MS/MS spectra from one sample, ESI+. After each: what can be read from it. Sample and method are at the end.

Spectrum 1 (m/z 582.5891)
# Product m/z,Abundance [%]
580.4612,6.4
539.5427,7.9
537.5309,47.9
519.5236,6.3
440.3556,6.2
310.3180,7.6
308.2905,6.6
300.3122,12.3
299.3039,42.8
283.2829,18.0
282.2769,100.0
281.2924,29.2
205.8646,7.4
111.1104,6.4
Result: [M+NH4]+ of C36H72N2O2; probably N-[2-(hexadecanoylamino)ethyl]octadecanamide, CCCCCCCCCCCCCCCCCC(=O)NCCNC(=O)CCCCCCCCCCCCCCC or a near isomer. Estimated probability 0.70. Observed at 14.0 min.
Peaks:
- 281.2924: C18H37N2+
- 282.2769: C18H36NO+
- 299.3039: C18H39N2O+
- 519.5236: C34H67N2O+ loss of C2H9NO
- 537.5309: C34H69N2O2+ loss of C2H7N
Chance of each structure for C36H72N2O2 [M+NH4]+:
- N-[2-(hexadecanoylamino)ethyl]octadecanamide, CCCCCCCCCCCCCCCCCC(=O)NCCNC(=O)CCCCCCCCCCCCCCC: 70%
- something else: 30%

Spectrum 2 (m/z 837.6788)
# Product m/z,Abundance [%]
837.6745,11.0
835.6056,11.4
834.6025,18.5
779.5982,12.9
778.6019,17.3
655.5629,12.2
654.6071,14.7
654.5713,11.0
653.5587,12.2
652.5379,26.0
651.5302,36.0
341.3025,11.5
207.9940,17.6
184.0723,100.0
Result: A weak lead: SM 44:4;O2, C49H93N2O6P, [M+H]+. Estimated probability 0.58. Observed at 13.3 min.
Peaks:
- 184.0723: C5H15NO4P+
- 341.3025: C21H41O3+
- 652.5379: C39H75NO4P+
- 779.5982: C45H84N2O6P+ loss of C4H10
- 837.6745: C49H94N2O6P+ precursor

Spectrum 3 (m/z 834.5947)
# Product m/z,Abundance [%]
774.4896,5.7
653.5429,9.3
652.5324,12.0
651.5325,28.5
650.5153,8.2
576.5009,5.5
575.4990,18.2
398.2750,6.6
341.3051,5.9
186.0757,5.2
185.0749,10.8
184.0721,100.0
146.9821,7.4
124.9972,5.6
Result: Likely the lipid PC 40:6 (C48H84NO8P, [M+H]+). Estimated probability 0.89. Observed at 13.5 min.
Peaks:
- 184.0721: C5H15NO4P+
- 341.3051: C21H41O3+
- 575.4990: C37H67O4+

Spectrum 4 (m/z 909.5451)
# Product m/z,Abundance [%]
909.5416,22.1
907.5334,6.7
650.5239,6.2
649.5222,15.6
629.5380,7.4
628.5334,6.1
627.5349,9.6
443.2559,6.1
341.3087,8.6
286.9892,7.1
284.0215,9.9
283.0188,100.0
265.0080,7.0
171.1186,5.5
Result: A weak lead: PI 38:4, C47H83O13P, [M+Na]+. Estimated probability 0.51. Observed at 16.3 min.

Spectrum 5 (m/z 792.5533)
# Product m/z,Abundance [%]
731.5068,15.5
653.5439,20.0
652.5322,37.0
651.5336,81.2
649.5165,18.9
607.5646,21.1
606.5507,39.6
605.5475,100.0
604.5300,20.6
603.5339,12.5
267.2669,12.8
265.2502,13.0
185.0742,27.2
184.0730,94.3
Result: Tentative composition C45H79NO8P+. Class: Glycerophospholipids. Estimated probability 0.83. Observed at 13.6 min.
Peaks:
- 184.0730: C5H15NO4P+
- 265.2502: C18H33O+
- 267.2669: C18H35O+
- 603.5339: C39H71O4+
- 604.5300: C38H70NO4+
- 605.5475: C39H73O4+
- 607.5646: C39H75O4+
- 651.5336: C43H71O4+

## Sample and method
Species: Homo sapiens
Instrument: maXis
Preparation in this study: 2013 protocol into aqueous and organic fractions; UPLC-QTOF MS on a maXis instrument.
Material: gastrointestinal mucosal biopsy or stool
Method: aqueous extract, maXis
Project: Human dataset
MassIVE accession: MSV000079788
